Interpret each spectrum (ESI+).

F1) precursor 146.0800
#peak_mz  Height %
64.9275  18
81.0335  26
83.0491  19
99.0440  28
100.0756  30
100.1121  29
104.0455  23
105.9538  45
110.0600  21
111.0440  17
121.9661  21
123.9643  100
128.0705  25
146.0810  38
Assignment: Best ion formula, uncertain: C6H12NO3+. Retention 5.2 min.

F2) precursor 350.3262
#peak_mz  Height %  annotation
57.0704  26  C4H9+
71.0859  26  C5H11+
73.0287  8  C3H5O2+
85.1012  7  C6H13+
89.0597  100
107.0702  4
118.0278  4
133.0859  16
137.8263  4
151.0966  51  C6H15O4+ (C13H29N lost)
211.9405  4
219.7623  5
333.3008  5  C19H41O4+ (NH3 lost)
Assignment: Tentatively 2-[2-(2-tridecoxyethoxy)ethoxy]ethanol, CCCCCCCCCCCCCOCCOCCOCCO or a related isomer (C19H40O4, [M+NH4]+). (p = 0.57). Retention 5.2 min.
Structure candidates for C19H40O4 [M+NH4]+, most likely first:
  2-[2-(2-tridecoxyethoxy)ethoxy]ethanol, CCCCCCCCCCCCCOCCOCCOCCO 57%
  2-[2-[2-(11-methyldodecoxy)ethoxy]ethoxy]ethanol, CC(C)CCCCCCCCCCOCCOCCOCCO 7%
  other 36%

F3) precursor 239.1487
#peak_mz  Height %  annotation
73.0286  3
89.0597  100  C4H9O2+ (*CCOCCO)
133.0859  29  C6H13O3+ (*CCOCCOCCO)
177.1226  12
186.1274  6
195.1223  3
239.1494  2  precursor
Assignment: [M+H]+ of C10H22O6, probably pentaethylene glycol, OCCOCCOCCOCCOCCO. (p = 0.88). Retention 5.3 min.
Structure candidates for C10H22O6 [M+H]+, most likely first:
  pentaethylene glycol, OCCOCCOCCOCCOCCO 88%
  other 12%

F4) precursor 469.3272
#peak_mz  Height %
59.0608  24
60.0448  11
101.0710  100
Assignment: Best ion formula, uncertain: C28H46NaO4+. This scan alone may not settle the call. Much of the strong signal is not assigned to this ion. Retention 5.1 min.

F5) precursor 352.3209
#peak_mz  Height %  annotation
57.0704  24  C4H9+
67.0546  64  C5H7+
69.0701  29  C5H9+
71.0857  16  C5H11+
81.0699  100  C6H9+
83.0857  28  C6H11+
93.0700  20  C7H9+
95.0856  100  C7H11+
97.1012  20  C7H13+
109.1011  47  C8H13+
121.1011  11  C9H13+
123.1169  22  C9H15+
161.1325  10  C12H17+ (C10H25NO2 lost)
335.2931  39  C22H39O2+ (NH3 lost)
Assignment: The ion is C22H42NO2+. (p = 1.00). Retention 5.2 min.

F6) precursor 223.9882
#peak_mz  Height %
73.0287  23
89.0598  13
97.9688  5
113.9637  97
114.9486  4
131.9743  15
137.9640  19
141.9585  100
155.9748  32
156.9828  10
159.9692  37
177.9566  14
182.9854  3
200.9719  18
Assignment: Likely inorganic or metal-containing ion. (p = 0.80). Retention 5.2 min.

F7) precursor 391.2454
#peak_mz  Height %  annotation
57.0703  15  C4H9+
59.0608  4
71.0859  13  C5H11+
149.0234  100  C8H5O3+
167.0334  6  C8H7O4+
Assignment: C23H35O5+; most likely C23H34O5 as [M+H]+. No structure assigned. This scan alone may not settle the call. (p = 0.71). Retention 5.2 min.

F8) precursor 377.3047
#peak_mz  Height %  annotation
57.0704  30  C4H9+
69.0705  8  C5H9+
71.0859  10  C5H11+
81.0698  7  C6H9+
85.1013  7  C6H13+
89.0599  67
93.0693  8  C7H9+
95.0855  9  C7H11+
123.0806  31  C8H11O+
132.0195  9
133.0857  12
179.1428  76  C12H19O+ (C12H22O2 lost)
321.2433  9  C20H33O3+ (C4H8 lost)
377.3056  100  precursor
Assignment: Best ion formula, uncertain: C24H41O3+. (p = 0.52). Retention 5.2 min.
Structure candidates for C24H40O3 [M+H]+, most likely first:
  CCCCCc1oc(C=CCCCCCCCCCCC(=O)O)c(C)c1C (in silico) 20%
  other 80%

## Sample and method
Source given for the study: environmental samples
Acquired on: Q Exactive
Preparation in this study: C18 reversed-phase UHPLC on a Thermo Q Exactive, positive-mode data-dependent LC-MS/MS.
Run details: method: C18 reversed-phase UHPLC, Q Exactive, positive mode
Study: EMP 500 Metabolomics
